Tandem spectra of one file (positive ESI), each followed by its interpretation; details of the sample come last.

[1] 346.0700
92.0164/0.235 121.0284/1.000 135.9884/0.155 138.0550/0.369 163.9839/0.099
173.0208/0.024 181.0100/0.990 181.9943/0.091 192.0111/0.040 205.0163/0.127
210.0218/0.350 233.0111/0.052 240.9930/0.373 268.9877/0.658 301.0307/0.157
Candidate ion formulas, none certain: C12H16N3O7S+ 0.65. Top candidate: [M+H]+ of C12H15N3O7S. Under C12H16N3O7S+: peaks explained: 268.9877 C9H5N2O6S+, 233.0111 C8H9O6S+, 210.0218 C9H8NO3S+, 205.0163 C7H9O5S+, 138.0550 C7H8NO2+, 135.9884 C2H2NO6+, 121.0284 C7H5O2+, 92.0164 C2H6NOS+. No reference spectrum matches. tR 2.7 min.

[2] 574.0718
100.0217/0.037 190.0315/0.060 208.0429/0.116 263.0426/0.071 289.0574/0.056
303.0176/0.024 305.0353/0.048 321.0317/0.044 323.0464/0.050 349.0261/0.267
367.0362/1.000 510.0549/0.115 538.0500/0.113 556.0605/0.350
Neutral losses: H2O to 556.0605, 2 H2O to 538.0500, CH2O2 + H2O to 510.0549. No confident formula. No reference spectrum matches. tR 2.8 min.

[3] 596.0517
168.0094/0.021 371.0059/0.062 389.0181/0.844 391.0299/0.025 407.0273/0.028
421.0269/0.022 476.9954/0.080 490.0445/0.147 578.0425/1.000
Neutral losses: H2O to 578.0425. Candidate ion formulas, none certain: C23H18NO18+ 0.80. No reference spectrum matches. tR 2.8 min.

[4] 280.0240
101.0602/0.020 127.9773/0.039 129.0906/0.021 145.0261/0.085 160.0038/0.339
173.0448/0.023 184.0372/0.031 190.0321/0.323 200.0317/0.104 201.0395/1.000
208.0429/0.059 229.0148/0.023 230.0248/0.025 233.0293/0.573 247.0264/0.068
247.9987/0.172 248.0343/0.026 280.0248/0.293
Neutral losses: CH4O to 247.9987. Candidate ion formulas, none certain: C10H9F3NO3S+ 0.16. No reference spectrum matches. tR 2.8 min.

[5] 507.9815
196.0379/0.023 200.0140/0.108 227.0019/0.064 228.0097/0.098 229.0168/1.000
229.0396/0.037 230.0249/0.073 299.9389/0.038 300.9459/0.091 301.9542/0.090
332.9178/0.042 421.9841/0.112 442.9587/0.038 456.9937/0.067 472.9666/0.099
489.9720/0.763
Reads as inorganic or metal-containing ion. tR 2.8 min.

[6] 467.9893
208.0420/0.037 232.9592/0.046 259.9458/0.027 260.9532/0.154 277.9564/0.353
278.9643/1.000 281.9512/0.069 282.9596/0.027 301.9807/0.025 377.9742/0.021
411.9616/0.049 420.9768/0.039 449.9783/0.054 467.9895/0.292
Reads as inorganic or metal-containing ion. tR 2.8 min.

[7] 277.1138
81.0336/0.051[C5H5O+] 84.0556/0.012[C3H6N3+] 98.0601/0.040[C5H8NO+] 99.0440/0.056[C5H7O2+] 100.0215/0.025
116.0706/0.023[C5H10NO2+] 117.0546/0.039[C5H9O3+] 124.0505/0.035[C5H6N3O+] 126.0298/0.011[C4H4N3O2+ from *c1[nH]c(=O)[nH]c(=O)c1N] 134.0810/0.081[C5H12NO3+]
141.0408/0.016[C4H5N4O2+ from *Nc1[nH]c(=O)[nH]c(=O)c1N] 142.0485/0.020[C4H6N4O2+•] 143.0564/0.119[C4H7N4O2+ from *Nc1[nH]c(=O)[nH]c(=O)c1N] 144.0405/0.017[C4H6N3O3+] 152.0921/0.014[C5H14NO4+ from *NCC(O)C(O)C(O)CO]
155.0563/0.119[C5H7N4O2+ from *CNc1[nH]c(=O)[nH]c(=O)c1N] 155.0845/0.016 167.0567/0.020[C6H7N4O2+] 169.1011/0.011 171.0762/0.016[C7H11N2O3+]
181.1012/0.011 185.0959/0.015 188.1033/0.016[C7H14N3O3+] 189.0868/0.032[C7H13N2O4+] 193.0717/0.011
199.1116/0.017 215.1069/0.018 216.0983/0.013[C8H14N3O4+] 217.0822/0.021[C8H13N2O5+] 223.0821/0.018[C9H11N4O3+]
241.0931/0.025[C9H13N4O4+] 241.1221/0.011 242.0768/0.032[C9H12N3O5+] 259.1037/0.063[C9H15N4O5+] 260.0879/0.051[C9H14N3O6+]
277.1140/1.000[precursor]
[M+H]+ of C9H16N4O6, probably 5-amino-6-(D-ribitylamino)uracil, Nc1c(NCC(O)C(O)C(O)CO)[nH]c(=O)[nH]c1=O. tR 2.8 min.
Candidates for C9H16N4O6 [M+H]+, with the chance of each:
  0.82 5-amino-6-(D-ribitylamino)uracil, Nc1c(NCC(O)C(O)C(O)CO)[nH]c(=O)[nH]c1=O
  0.18 none of these

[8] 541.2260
143.0315/0.142[C4H8NaO4+] 178.0465/0.023 297.0805/0.150[C9H14N4NaO6+] 298.0879/1.000[C9H15N4NaO6+•] 299.0956/0.493[C9H16N4NaO6+]
323.0957/0.360[C11H16N4NaO6+] 455.2152/0.023 541.2255/0.094[precursor]
Ion formula probably C25H34N4NaO8+. This ion alone may not settle the call. tR 2.8 min.

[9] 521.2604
97.0648/0.028 128.0620/0.028 131.0854/0.057[C10H11+] 134.0809/0.026 143.0565/0.025
143.0855/1.000[C11H11+] 145.1011/0.091[C11H13+] 167.0853/0.023 209.1324/0.255[C16H17+] 227.1431/0.291[C16H19O+]
245.1535/0.359[C16H21O2+] 260.0873/0.022 277.1140/0.859[C9H17N4O6+]
Ion formula probably C25H37N4O8+. tR 2.8 min.

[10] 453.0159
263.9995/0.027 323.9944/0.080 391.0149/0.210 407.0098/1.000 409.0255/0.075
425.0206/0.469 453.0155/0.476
Neutral losses: CO to 425.0206, CH2O2 to 407.0098. No confident formula. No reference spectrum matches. tR 2.9 min.

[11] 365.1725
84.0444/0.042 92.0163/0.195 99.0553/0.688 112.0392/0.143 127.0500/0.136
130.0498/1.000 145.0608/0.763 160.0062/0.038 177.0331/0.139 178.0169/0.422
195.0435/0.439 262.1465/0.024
Fragments with one fitting formula: 145.0608 C5H9N2O3+, 130.0498 C5H8NO3+, 127.0500 C5H7N2O2+, 112.0392 C5H6NO2+, 99.0553 C4H7N2O+. Candidate ion formulas, none certain: C15H29N2O6S+ 0.11. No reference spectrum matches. tR 2.9 min.

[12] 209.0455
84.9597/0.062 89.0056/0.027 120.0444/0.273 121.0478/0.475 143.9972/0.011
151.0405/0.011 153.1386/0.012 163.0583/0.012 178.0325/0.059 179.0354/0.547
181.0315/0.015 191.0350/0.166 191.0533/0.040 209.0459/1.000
Composition C10H10NO2S+; not identified further. What was isolated is the M+1 isotope of that ion. tR 3.0 min.

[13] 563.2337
115.0373/0.023 129.0698/0.062[C10H9+] 134.0810/0.030 139.8493/0.023 157.0648/0.838[C11H9O+]
157.1013/0.106[C12H13+] 169.0709/0.036 171.0875/0.292[C6H11N4O2+] 181.1013/0.059[C14H13+] 185.0961/0.301[C13H13O+]
195.1169/0.131[C15H15+] 205.1009/0.044[C16H13+] 213.0986/0.335[C8H13N4O3+] 223.1118/0.156[C16H15O+] 241.1231/0.050[C16H17O2+]
267.1087/0.132 275.0983/0.104 277.1138/0.165[C9H17N4O6+] 287.0982/0.111 303.1295/1.000
305.1074/0.037 331.1237/0.038 333.6880/0.027 370.9391/0.029 415.1620/0.029
461.1662/0.170[C21H25N4O8+] 563.2380/0.057[precursor]
Ion formula probably C26H35N4O10+. tR 3.0 min.

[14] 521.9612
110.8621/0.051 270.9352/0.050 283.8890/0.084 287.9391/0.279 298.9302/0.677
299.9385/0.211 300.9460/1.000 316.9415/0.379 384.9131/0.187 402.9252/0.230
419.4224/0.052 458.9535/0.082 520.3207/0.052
Reads as inorganic or metal-containing ion. tR 3.0 min.

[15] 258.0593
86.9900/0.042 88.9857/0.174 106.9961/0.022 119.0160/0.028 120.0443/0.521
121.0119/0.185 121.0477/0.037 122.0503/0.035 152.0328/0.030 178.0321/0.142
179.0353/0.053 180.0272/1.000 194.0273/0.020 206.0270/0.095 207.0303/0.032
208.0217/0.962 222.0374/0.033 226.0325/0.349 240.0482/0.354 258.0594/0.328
Neutral losses: H2O to 240.0482, CH4O to 226.0325. Candidate ion formulas, none certain: C8H13NNaO7+ 0.31. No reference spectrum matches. tR 3.0 min.

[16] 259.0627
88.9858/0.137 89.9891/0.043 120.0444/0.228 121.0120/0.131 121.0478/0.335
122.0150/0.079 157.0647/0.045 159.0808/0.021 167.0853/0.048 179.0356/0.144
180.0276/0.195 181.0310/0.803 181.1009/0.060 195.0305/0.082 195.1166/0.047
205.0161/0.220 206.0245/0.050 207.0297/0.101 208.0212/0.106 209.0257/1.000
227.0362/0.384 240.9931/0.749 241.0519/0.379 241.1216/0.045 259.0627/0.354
Neutral losses: H2O to 241.0519, CH4O to 227.0362. No confident formula. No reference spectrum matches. tR 3.0 min.

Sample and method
Organism or sample type: Pseudomonas
MS platform: Q Exactive
Preparation in this study: Crude Pseudomonas extract fractionated by SPE (20-100%) and numbered chromatographic fractions; LC-MS/MS on a Q Exactive.
Fraction: 3
Data set: Fractions Pseudomonas
